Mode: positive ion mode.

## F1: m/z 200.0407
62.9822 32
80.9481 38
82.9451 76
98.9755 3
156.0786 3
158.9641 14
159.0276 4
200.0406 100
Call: Reads as inorganic or metal-containing ion. (p = 0.80). Retention 0.3 min.

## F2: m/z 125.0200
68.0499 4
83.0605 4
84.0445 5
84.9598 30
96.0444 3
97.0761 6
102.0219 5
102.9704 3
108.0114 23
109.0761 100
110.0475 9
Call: Unknown. Retention 0.3 min.

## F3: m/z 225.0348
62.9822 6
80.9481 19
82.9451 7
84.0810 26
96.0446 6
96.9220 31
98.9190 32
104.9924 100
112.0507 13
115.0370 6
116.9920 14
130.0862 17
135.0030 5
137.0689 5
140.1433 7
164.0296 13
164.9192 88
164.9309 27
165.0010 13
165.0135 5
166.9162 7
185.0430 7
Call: Reads as inorganic or metal-containing ion. A better scan would help confirm this. (p = 0.78). Retention 0.3 min.

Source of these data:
Organism: Mus musculus
Acquired on: Q Exactive
Treatment: sleep deprivation
Extract: methanol-water (4:1)
Material: serum
Method: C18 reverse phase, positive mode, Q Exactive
Strain: C57BL/6N
Study: ONR Primary - plasma
Accession: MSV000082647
